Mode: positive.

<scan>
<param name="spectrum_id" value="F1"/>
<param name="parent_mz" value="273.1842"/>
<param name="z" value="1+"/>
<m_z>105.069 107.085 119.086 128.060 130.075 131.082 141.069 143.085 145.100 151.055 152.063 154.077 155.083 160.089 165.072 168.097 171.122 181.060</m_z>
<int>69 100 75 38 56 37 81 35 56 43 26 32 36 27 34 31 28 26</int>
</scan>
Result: Tentative composition C18H25O2+. Much of the strong signal is not assigned to this ion. Retention time: 6.9 min.

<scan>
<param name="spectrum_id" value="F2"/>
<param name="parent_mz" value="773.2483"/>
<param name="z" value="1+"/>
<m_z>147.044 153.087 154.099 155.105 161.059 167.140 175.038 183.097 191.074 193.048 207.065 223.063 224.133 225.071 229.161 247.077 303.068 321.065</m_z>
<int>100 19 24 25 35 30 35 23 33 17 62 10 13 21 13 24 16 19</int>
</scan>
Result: Tentative composition C34H45O20+. Confidence 0.55. Retention time: 6.6 min.
Assigned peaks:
  m/z 147.044 C9H7O2+
  m/z 155.105 C9H15O2+
  m/z 161.059 C10H9O2+
  m/z 175.038 C10H7O3+
  m/z 193.048 C10H9O4+
  m/z 207.065 C11H11O4+
  m/z 303.068 C12H15O9+
  m/z 321.065 C8H17O13+

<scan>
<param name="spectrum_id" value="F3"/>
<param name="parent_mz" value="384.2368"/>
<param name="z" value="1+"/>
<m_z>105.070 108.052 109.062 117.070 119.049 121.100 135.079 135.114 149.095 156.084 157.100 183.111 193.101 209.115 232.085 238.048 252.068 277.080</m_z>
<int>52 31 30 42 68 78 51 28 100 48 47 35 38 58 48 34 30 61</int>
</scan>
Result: Tentative composition C20H34NO6+. Confidence 0.81. Retention time: 7.0 min.
Assigned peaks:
  m/z 105.070 C8H9+
  m/z 117.070 C9H9+
  m/z 119.049 C8H7O+
  m/z 121.100 C9H13+
  m/z 135.079 C9H11O+
  m/z 149.095 C10H13O+
  m/z 157.100 C12H13+
  m/z 193.101 C15H13+
  m/z 209.115 C12H17O3+

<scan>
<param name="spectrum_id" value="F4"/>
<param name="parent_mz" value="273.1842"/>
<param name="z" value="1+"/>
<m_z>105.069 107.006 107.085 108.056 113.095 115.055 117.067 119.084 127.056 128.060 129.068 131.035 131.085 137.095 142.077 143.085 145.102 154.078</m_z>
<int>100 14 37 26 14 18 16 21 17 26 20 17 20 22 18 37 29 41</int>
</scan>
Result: Tentative composition C18H25O2+. Confidence 0.87. Retention time: 6.9 min.
Assigned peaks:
  m/z 105.069 C8H9+
  m/z 107.085 C8H11+
  m/z 113.095 C7H13O+
  m/z 119.084 C9H11+
  m/z 131.085 C10H11+
  m/z 137.095 C9H13O+
  m/z 143.085 C11H11+
  m/z 145.102 C11H13+

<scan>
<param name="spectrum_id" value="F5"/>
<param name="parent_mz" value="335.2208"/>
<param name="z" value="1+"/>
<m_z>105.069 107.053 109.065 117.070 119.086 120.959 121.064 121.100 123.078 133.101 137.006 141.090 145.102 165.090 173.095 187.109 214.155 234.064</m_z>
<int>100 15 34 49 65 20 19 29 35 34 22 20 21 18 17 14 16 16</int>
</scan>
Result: C20H31O4+; most likely C20H30O4 as [M+H]+. No structure assigned. Confidence 0.83. Retention time: 6.5 min.
Assigned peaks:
  m/z 105.069 C8H9+
  m/z 109.065 C7H9O+
  m/z 117.070 C9H9+
  m/z 119.086 C9H11+
  m/z 121.064 C8H9O+
  m/z 121.100 C9H13+
  m/z 133.101 C10H13+
  m/z 141.090 C8H13O2+
  m/z 145.102 C11H13+
  m/z 165.090 C10H13O2+
  m/z 173.095 C12H13O+
  m/z 187.109 C13H15O+

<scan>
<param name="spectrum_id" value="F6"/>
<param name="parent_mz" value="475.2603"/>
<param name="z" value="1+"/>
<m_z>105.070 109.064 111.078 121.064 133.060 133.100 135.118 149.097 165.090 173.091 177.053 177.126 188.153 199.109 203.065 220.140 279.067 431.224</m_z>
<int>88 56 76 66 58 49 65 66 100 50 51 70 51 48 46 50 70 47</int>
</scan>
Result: Fragments with one fitting formula: 105.070 C8H9+. Formula: undetermined. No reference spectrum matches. Retention time: 6.8 min.

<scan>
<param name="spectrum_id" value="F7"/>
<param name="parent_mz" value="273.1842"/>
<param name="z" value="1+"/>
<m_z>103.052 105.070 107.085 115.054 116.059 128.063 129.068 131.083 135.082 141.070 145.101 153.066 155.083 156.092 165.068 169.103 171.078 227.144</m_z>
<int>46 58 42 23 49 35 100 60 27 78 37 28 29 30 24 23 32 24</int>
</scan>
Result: Tentative composition C18H25O2+. Much of the strong signal is not assigned to this ion. Retention time: 6.9 min.

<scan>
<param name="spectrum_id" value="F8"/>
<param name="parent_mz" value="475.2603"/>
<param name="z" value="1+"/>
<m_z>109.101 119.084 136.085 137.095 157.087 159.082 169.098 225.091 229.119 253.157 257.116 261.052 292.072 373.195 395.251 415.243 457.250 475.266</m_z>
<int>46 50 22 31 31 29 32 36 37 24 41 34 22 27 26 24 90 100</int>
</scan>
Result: Losses from the precursor: H2O to 457.250. Fragments with one fitting formula: 109.101 C8H13+. Formula: undetermined. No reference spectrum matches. Retention time: 6.8 min.

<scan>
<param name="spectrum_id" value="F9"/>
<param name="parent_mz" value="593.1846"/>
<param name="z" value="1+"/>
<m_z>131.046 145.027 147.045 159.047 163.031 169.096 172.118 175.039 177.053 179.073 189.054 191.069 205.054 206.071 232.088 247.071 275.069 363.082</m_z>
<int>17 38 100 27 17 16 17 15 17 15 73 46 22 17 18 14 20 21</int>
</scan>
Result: Tentative composition C28H33O14+. A better scan would help confirm this. Confidence 0.79. Retention time: 6.6 min.
Assigned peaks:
  m/z 145.027 C9H5O2+
  m/z 147.045 C9H7O2+
  m/z 175.039 C10H7O3+
  m/z 177.053 C10H9O3+
  m/z 189.054 C11H9O3+
  m/z 191.069 C11H11O3+
  m/z 275.069 C18H11O3+

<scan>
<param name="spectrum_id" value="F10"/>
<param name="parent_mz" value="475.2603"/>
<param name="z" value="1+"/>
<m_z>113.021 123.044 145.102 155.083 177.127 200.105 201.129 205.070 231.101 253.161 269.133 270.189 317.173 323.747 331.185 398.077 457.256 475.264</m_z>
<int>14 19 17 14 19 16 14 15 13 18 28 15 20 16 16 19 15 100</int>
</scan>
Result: Formula: undetermined. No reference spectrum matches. Retention time: 7.1 min.

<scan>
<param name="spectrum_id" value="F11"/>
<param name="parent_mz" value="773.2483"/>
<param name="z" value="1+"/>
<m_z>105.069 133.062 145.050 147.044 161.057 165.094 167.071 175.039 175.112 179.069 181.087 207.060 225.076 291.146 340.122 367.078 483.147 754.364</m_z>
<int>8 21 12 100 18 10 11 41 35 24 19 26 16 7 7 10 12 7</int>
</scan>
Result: Tentative composition C34H45O20+. A better scan would help confirm this. Confidence 0.80. Retention time: 6.6 min.
Assigned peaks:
  m/z 105.069 C8H9+
  m/z 145.050 C6H9O4+
  m/z 147.044 C9H7O2+
  m/z 167.071 C9H11O3+
  m/z 175.039 C10H7O3+
  m/z 175.112 C12H15O+
  m/z 179.069 C10H11O3+
  m/z 181.087 C10H13O3+
  m/z 225.076 C11H13O5+
  m/z 367.078 C20H15O7+
  m/z 483.147 C22H27O12+

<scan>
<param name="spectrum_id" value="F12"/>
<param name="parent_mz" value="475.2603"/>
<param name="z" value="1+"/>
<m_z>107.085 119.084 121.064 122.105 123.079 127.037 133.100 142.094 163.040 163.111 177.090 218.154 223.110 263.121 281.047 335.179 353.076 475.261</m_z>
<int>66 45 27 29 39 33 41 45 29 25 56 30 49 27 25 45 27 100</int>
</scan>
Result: Fragments with one fitting formula: 133.100 C10H13+, 107.085 C8H11+. Formula: undetermined. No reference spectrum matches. Retention time: 7.1 min.

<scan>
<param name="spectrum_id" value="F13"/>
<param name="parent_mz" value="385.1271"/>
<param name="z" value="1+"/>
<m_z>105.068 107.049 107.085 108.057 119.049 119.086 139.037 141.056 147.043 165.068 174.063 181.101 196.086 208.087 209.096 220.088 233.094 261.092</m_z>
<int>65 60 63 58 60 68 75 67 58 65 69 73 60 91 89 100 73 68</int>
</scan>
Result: Tentative composition C21H21O7+. Confidence 0.54. Retention time: 6.6 min.
Assigned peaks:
  m/z 105.068 C8H9+
  m/z 107.049 C7H7O+
  m/z 107.085 C8H11+
  m/z 119.049 C8H7O+
  m/z 119.086 C9H11+
  m/z 147.043 C9H7O2+
  m/z 181.101 C14H13+
  m/z 209.096 C15H13O+
  m/z 233.094 C17H13O+
  m/z 261.092 C18H13O2+

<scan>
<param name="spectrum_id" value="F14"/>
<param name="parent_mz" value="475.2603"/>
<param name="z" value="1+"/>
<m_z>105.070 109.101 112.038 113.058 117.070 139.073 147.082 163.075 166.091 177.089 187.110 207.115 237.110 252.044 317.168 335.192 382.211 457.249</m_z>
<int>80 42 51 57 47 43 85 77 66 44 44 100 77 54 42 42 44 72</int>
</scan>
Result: Losses from the precursor: H2O to 457.249. Fragments with one fitting formula: 117.070 C9H9+, 109.101 C8H13+, 105.070 C8H9+. Formula: undetermined. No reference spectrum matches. Retention time: 6.9 min.

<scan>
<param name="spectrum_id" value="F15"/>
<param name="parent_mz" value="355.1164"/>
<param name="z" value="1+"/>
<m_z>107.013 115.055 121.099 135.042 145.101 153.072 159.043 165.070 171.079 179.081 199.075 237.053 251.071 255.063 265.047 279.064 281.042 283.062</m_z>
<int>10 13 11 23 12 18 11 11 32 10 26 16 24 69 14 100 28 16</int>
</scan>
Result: Tentative composition C20H19O6+. Confidence 0.61. Retention time: 6.8 min.
Assigned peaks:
  m/z 115.055 C9H7+
  m/z 145.101 C11H13+
  m/z 159.043 C10H7O2+
  m/z 165.070 C13H9+
  m/z 171.079 C12H11O+
  m/z 199.075 C13H11O2+
  m/z 237.053 C15H9O3+
  m/z 251.071 C16H11O3+
  m/z 255.063 C15H11O4+
  m/z 265.047 C16H9O4+ loss of C4H10O2
  m/z 279.064 C17H11O4+ loss of C3H8O2
  m/z 281.042 C16H9O5+ loss of C4H10O

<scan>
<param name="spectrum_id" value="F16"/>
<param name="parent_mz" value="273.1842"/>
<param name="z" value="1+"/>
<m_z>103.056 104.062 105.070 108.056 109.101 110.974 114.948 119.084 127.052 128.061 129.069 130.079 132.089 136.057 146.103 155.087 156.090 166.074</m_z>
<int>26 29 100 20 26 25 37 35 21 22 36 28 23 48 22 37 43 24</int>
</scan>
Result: Tentative composition C18H25O2+. Retention time: 6.8 min.

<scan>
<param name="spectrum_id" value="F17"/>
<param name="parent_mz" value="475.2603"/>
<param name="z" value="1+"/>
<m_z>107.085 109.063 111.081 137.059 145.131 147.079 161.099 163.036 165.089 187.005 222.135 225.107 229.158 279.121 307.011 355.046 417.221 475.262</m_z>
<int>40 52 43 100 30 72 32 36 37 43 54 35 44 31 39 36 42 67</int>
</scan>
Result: Fragments with one fitting formula: 111.081 C7H11O+. Formula: undetermined. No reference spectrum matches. Retention time: 7.2 min.

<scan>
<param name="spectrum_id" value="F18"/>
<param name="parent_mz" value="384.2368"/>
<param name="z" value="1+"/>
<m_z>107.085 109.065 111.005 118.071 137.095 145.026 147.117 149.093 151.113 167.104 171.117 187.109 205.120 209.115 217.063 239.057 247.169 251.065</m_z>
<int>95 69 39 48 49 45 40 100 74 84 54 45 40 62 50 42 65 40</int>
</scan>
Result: Tentative composition C20H34NO6+. Retention time: 6.9 min.

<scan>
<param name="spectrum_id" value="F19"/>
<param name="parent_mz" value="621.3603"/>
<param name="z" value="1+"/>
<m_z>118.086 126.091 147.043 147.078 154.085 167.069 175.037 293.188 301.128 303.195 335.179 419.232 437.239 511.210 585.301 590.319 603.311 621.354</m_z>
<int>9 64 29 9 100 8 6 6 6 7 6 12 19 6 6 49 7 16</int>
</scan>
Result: Losses from the precursor: CH5N to 590.319. Fragments with one fitting formula: 118.086 C5H12NO2+. Formula: undetermined. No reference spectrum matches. Retention time: 6.9 min.

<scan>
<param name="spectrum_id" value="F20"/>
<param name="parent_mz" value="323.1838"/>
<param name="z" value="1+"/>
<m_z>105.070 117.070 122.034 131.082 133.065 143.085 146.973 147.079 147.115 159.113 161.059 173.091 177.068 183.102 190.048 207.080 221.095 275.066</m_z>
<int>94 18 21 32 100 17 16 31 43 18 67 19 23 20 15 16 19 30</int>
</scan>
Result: Fragments with one fitting formula: 117.070 C9H9+, 105.070 C8H9+. Formula: undetermined. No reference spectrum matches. Retention time: 6.4 min.

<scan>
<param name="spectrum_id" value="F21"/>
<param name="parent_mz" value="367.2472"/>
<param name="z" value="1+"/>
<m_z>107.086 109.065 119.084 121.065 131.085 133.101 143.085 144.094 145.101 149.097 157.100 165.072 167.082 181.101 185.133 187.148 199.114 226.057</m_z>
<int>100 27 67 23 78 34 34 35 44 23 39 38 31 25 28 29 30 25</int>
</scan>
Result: Tentative composition C21H35O5+. Confidence 0.85. Retention time: 6.5 min.
Assigned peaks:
  m/z 107.086 C8H11+
  m/z 109.065 C7H9O+
  m/z 119.084 C9H11+
  m/z 121.065 C8H9O+
  m/z 131.085 C10H11+
  m/z 133.101 C10H13+
  m/z 143.085 C11H11+
  m/z 145.101 C11H13+
  m/z 157.100 C12H13+
  m/z 181.101 C14H13+
  m/z 185.133 C14H17+
  m/z 187.148 C14H19+

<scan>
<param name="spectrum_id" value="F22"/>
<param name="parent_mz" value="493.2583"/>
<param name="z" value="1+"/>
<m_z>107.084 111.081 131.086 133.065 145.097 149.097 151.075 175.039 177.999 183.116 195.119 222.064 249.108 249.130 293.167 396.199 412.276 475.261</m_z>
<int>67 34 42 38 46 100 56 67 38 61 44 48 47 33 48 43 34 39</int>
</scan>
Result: Tentative composition C30H37O6+. Retention time: 6.8 min.

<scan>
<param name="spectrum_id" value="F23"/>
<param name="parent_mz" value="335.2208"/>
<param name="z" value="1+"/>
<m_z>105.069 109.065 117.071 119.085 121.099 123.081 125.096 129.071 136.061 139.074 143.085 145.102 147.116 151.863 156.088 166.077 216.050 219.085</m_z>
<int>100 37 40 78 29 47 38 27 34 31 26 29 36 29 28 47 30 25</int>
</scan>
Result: C20H31O4+; most likely C20H30O4 as [M+H]+. No structure assigned. Confidence 0.83. Retention time: 6.4 min.
Assigned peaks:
  m/z 105.069 C8H9+
  m/z 109.065 C7H9O+
  m/z 119.085 C9H11+
  m/z 121.099 C9H13+
  m/z 123.081 C8H11O+
  m/z 125.096 C8H13O+
  m/z 139.074 C8H11O2+
  m/z 143.085 C11H11+
  m/z 145.102 C11H13+
  m/z 147.116 C11H15+

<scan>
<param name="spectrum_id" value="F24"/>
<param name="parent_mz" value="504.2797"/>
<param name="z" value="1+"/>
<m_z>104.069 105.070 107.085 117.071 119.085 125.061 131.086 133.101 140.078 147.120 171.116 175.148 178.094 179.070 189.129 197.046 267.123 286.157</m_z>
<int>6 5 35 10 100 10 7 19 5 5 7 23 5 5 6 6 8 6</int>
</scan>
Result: C24H42NO10+; most likely C24H38O10 as [M+NH4]+. No structure assigned. A better scan would help confirm this. Confidence 0.92. Retention time: 6.9 min.
Assigned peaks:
  m/z 105.070 C8H9+
  m/z 107.085 C8H11+
  m/z 117.071 C9H9+
  m/z 119.085 C9H11+
  m/z 131.086 C10H11+
  m/z 133.101 C10H13+
  m/z 171.116 C13H15+
  m/z 175.148 C13H19+
  m/z 179.070 C10H11O3+
  m/z 267.123 C14H19O5+

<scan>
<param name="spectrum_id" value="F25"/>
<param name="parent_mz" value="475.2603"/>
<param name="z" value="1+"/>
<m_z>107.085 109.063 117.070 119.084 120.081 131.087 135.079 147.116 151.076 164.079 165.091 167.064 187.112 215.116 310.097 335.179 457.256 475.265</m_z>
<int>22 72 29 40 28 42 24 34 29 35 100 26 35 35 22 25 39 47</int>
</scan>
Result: Fragments with one fitting formula: 120.081 C8H10N+, 117.070 C9H9+. Formula: undetermined. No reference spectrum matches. Retention time: 7.1 min.

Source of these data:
Source: Oldenlandia diffusa
MS platform: 6545 Q-TOF LC/MS
Study design: Herbal medicine extract of Oldenlandia diffusa (BHSSC) was prepared with 50% ethanol and profiled by LC-Q-TOF in positive ion mode. Five replicate data-dependent acquisition runs are provided with no comparison groups.
Preparation in this study: 50% ethanol extract; LC-Q-TOF (Agilent 6545), positive ion mode, data-dependent acquisition.
This injection: extract: 50% ethanol; material: herbal medicine (traditional Chinese medicine) extract
Title: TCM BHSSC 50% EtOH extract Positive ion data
